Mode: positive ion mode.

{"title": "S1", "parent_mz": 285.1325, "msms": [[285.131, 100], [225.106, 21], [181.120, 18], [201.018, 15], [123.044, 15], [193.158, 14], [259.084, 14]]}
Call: Tentative composition C12H22NaO6+. This ion alone may not settle the call. Observed at 191 s.

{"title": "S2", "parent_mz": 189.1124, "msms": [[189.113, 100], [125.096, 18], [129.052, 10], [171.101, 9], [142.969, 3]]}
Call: Ion C9H17O4+, likely [M+H]+ of C9H16O4; structure open. (p = 0.89). Observed at 196 s.
Peaks: 189.113: C9H17O4+ precursor | 171.101: C9H15O3+ (H2O lost) | 125.096: C8H13O+ (CH2O2 + H2O lost)
Possible structures for C9H16O4 [M+H]+ (probability): CCC12CC(CC(C)C)(OO1)OO2: 6% | Azelaic acid, O=C(O)CCCCCCCC(=O)O: 4% | other: 90%

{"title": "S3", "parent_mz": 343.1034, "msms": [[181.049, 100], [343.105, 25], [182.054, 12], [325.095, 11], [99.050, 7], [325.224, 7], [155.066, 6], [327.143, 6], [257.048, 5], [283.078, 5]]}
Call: The ion is C15H19O9+. A better scan would help confirm this. (p = 0.95). Observed at 183 s.
Peaks: 343.105: C15H19O9+ precursor | 181.049: C9H9O4+
Possible structures for C15H20O10 [M+H-H2O]+ (probability): COc1cc(C(=O)OCC2OC(O)C(O)C(O)C2O)cc(OC)c1O: 27% | Benzoic acid + 1O, 2MeO, O-Hex, COc1cc(C(=O)OC2OC(CO)C(O)C(O)C2O)cc(OC)c1O: 6% | other: 67%

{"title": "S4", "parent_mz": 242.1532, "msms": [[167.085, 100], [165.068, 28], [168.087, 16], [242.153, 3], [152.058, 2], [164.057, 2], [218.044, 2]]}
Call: Tentative composition C16H20NO+. A better scan would help confirm this. (p = 0.84). Observed at 218 s.
Peaks: 242.153: C16H20NO+ precursor | 167.085: C13H11+ (C3H9NO lost)

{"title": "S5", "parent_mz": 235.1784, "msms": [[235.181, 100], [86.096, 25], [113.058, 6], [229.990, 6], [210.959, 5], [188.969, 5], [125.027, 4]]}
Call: Tentative composition C14H23N2O+. A better scan would help confirm this. (p = 0.62). Observed at 258 s.
Peaks: 235.181: C14H23N2O+ precursor | 86.096: C5H12N+

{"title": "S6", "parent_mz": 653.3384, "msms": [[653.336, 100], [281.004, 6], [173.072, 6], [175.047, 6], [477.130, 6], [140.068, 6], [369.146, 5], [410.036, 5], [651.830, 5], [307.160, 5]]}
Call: Tentative composition C28H54NaO15+. This ion alone may not settle the call. Observed at 184 s.

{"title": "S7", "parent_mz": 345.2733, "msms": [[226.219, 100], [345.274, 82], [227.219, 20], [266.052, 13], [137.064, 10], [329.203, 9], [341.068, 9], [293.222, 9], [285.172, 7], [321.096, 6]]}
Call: Tentative composition C18H37N2O4+. A better scan would help confirm this. Some main peaks are unassigned, so the spectrum may be mixed. Observed at 278 s.

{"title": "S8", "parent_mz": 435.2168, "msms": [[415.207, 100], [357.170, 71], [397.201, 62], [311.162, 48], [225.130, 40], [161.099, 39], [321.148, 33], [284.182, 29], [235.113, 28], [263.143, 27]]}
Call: The ion is C24H32FO6+. Observed at 259 s.

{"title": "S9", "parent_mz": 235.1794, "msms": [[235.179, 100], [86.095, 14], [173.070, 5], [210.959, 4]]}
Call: Tentative composition C14H23N2O+. A better scan would help confirm this. Observed at 198 s.

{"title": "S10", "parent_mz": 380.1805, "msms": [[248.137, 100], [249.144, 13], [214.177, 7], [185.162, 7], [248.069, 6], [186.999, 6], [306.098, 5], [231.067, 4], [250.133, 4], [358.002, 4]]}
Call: [M+H]+ of C18H25N3O6; best candidate, uncertain: CCCCCC(=O)Cc1cnc2ccn(C3OC(CO)C(O)C3O)c(=O)n12. A better scan would help confirm this. (p = 0.56). Observed at 192 s.
Peaks: 306.098: C15H16NO6+ (C3H10N2 lost) | 250.133: C16H16N3+ | 249.144: C10H21N2O5+ | 248.137: C13H18N3O2+ | 248.069: C16H10NO2+ | 186.999: C5H3N2O6+
Possible structures for C18H25N3O6 [M+H]+ (probability): CCCCCC(=O)Cc1cnc2ccn(C3OC(CO)C(O)C3O)c(=O)n12: 56% | other: 44%

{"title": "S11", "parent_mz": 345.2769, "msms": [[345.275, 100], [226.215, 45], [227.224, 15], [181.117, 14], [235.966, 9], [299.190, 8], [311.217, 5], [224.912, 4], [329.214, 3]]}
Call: Tentatively CCCCCCCCCCCC(=O)NCCN(CCO)CC(=O)O or a related isomer (C18H36N2O4, [M+H]+). A better scan would help confirm this. (p = 0.55). Observed at 278 s.
Peaks: 345.275: C18H37N2O4+ precursor | 226.215: C14H28NO+ | 181.117: C6H17N2O4+
Possible structures for C18H36N2O4 [M+H]+ (probability): CCCCCCCCCCCC(=O)NCCN(CCO)CC(=O)O: 55% | other: 45%

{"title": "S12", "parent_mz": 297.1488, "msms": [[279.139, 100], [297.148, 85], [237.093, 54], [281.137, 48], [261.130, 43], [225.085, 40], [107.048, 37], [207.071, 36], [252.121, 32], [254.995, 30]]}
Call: Ion C19H21O3+, likely [M+H]+ of C19H20O3; structure open. Some main peaks are unassigned, so the spectrum may be mixed. Observed at 204 s.

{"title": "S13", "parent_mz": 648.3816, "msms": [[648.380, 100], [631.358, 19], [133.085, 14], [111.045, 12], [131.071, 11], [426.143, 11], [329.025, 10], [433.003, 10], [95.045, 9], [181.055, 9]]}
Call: Tentative composition C28H58NO15+. A better scan would help confirm this. Observed at 185 s.

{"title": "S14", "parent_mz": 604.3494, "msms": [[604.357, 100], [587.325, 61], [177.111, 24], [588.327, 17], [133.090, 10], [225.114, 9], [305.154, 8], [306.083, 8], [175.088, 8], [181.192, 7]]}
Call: Tentative composition C26H54NO14+. A better scan would help confirm this. (p = 0.54). Observed at 181 s.
Peaks: 604.357: C26H54NO14+ precursor | 587.325: C26H51O14+ (NH3 lost) | 306.083: C11H16NO9+ | 305.154: C21H21O2+ | 225.114: C12H17O4+ | 177.111: C8H17O4+

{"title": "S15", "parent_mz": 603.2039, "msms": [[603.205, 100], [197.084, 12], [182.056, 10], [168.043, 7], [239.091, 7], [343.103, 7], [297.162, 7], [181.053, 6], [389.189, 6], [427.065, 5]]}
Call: Ion C28H36NaO13+, likely [M+Na]+ of C28H36O13; structure open. A better scan would help confirm this. (p = 0.73). Observed at 194 s.
Peaks: 603.205: C28H36NaO13+ precursor | 427.065: C19H16NaO10+ | 343.103: C15H19O9+ | 239.091: C12H15O5+

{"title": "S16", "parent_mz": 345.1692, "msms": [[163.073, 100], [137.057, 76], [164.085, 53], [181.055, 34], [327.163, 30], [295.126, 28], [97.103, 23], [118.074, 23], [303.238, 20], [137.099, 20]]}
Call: The ion is C20H25O5+. A better scan would help confirm this. Some main peaks are unassigned, so the spectrum may be mixed. Observed at 189 s.

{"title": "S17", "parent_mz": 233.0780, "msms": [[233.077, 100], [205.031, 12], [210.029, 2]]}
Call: Tentative composition C11H14NaO4+. A better scan would help confirm this. Observed at 204 s.

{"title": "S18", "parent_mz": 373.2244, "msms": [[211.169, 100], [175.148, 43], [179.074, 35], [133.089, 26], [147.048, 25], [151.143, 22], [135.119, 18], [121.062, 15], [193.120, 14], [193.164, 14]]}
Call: The ion is C19H33O7+. A better scan would help confirm this. Observed at 196 s.

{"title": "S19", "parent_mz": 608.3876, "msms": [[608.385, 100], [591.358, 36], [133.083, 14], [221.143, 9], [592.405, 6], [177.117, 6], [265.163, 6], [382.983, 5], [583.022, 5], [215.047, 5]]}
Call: Tentatively HO-PEG13-OH, OCCOCCOCCOCCOCCOCCOCCOCCOCCOCCOCCOCCOCCO or a related isomer (C26H54O14, [M+NH4]+). Observed at 187 s.

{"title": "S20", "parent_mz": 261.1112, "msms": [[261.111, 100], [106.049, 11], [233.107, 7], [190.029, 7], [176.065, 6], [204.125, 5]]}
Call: Tentative composition C15H17O4+. A better scan would help confirm this. Observed at 252 s.

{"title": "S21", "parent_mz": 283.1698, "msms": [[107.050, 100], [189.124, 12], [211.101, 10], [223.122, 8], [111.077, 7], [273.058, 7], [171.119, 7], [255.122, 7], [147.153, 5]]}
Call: Tentative composition C19H23O2+. (p = 0.74). Observed at 231 s.
Peaks: 107.050: C7H7O+

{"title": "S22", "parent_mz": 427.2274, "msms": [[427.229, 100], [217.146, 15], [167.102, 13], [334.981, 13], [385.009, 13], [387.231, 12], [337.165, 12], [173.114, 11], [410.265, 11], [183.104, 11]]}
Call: Tentative composition C21H34F2NaO5+. This ion alone may not settle the call. Observed at 256 s.

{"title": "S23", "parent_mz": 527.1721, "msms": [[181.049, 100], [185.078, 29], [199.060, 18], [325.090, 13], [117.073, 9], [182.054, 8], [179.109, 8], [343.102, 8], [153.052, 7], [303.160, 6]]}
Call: Ion C24H31O13+, likely [M+H]+ of C24H30O13; structure open. A better scan would help confirm this. (p = 0.75). Observed at 207 s.
Peaks: 343.102: C15H19O9+ | 325.090: C15H17O8+ | 303.160: C18H23O4+ | 199.060: C9H11O5+ | 181.049: C9H9O4+
Possible structures for C24H30O13 [M+H]+ (probability): COc1cc(C(=O)OCC2OC(Oc3cc(OC)c(OC)c(OC)c3)C(O)C(O)C2O)cc(OC)c1O: 16% | other: 84%

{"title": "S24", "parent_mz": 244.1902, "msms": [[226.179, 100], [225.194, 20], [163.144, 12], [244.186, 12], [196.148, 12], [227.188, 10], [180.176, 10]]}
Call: Ion C13H26NO3+, likely [M+H]+ of C13H25NO3; structure open. A better scan would help confirm this. (p = 0.93). Observed at 253 s.
Peaks: 226.179: C13H24NO2+ (H2O lost)

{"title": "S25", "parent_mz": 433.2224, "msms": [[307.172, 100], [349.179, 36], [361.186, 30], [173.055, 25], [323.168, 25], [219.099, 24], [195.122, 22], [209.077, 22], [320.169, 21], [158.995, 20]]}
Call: The ion is C24H33O7+. A better scan would help confirm this. Some main peaks are unassigned, so the spectrum may be mixed. Observed at 226 s.

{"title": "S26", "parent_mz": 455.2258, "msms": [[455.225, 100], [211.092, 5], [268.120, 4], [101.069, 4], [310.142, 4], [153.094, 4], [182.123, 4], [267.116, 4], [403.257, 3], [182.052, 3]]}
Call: Tentative composition C21H36NaO9+. This ion alone may not settle the call. Observed at 264 s.

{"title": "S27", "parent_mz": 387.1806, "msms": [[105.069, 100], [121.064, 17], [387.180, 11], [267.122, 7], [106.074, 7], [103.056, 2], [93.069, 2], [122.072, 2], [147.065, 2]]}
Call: [M+H]+ of C22H26O6; best candidate, uncertain: Cc1ccc(C2OC3COC(c4ccc(C)cc4)OC3C(C(O)CO)O2)cc1. (p = 0.51). Observed at 290 s.
Peaks: 387.180: C22H27O6+ precursor | 267.122: C14H19O5+ | 121.064: C8H9O+ | 105.069: C8H9+
Possible structures for C22H26O6 [M+H]+ (probability): Cc1ccc(C2OC3COC(c4ccc(C)cc4)OC3C(C(O)CO)O2)cc1: 51% | Cc1ccc(C2OCC(C3OC(c4ccc(C)cc4)OC3C(O)CO)O2)cc1: 5% | Cc1ccc(C2OCC(C(O)C(O)C3COC(c4ccc(C)cc4)O3)O2)cc1: 4% | other: 40%

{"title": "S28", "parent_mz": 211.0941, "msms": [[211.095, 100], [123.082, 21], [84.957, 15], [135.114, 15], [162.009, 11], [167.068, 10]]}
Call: Tentative composition C9H16NaO4+. Observed at 196 s.

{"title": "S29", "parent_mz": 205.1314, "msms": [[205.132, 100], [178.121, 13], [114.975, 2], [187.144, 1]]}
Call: The ion is C10H18N2NaO+. A better scan would help confirm this. (p = 0.91). Observed at 203 s.
Peaks: 205.132: C10H18N2NaO+ precursor | 178.121: C9H17NNaO+ (HCN lost)

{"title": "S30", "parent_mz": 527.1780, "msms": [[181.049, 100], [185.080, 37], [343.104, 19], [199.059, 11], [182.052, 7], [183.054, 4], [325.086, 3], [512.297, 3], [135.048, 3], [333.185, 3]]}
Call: Tentatively COc1cc(C(=O)OCC2OC(Oc3cc(OC)c(OC)c(OC)c3)C(O)C(O)C2O)cc(OC)c1O or a related isomer (C24H30O13, [M+H]+). Class: Tannins. (p = 0.52). Observed at 206 s.
Peaks: 343.104: C15H19O9+ | 199.059: C9H11O5+ | 185.080: C9H13O4+ | 181.049: C9H9O4+
Possible structures for C24H30O13 [M+H]+ (probability): COc1cc(C(=O)OCC2OC(Oc3cc(OC)c(OC)c(OC)c3)C(O)C(O)C2O)cc(OC)c1O: 12% | COc1cc(OC)c(OC2OC(COC(=O)c3cc(OC)c(O)c(OC)c3)C(O)C(O)C2O)c(OC)c1 (in silico): 4% | other: 84%

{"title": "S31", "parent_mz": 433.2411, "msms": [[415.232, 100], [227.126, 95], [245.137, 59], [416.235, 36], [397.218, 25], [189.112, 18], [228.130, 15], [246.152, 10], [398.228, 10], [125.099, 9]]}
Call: Tentative composition C21H37O9+. Observed at 268 s.
Peaks: 415.232: C21H35O8+ (H2O lost) | 245.137: C12H21O5+ | 227.126: C12H19O4+ | 189.112: C9H17O4+

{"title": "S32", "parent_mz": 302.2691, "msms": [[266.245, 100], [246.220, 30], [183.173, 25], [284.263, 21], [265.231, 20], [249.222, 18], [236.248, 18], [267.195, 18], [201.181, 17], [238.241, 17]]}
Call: Tentative composition C17H36NO3+. Observed at 279 s.

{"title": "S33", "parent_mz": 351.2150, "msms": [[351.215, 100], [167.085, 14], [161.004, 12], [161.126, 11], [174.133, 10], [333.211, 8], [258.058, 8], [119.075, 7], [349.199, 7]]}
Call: Tentative composition C20H31O5+. A better scan would help confirm this. Observed at 236 s.

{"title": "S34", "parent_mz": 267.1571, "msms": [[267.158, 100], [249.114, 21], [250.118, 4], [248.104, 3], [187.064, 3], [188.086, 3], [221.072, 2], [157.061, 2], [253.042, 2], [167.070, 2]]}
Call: The ion is C15H23O4+. A better scan would help confirm this. Observed at 185 s.

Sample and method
Organism or sample type: Homo sapiens
Instrument: maXis
Preparation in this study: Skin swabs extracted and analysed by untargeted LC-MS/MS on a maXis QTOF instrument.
Material: skin swab
Clinical group: psoriasis
Title: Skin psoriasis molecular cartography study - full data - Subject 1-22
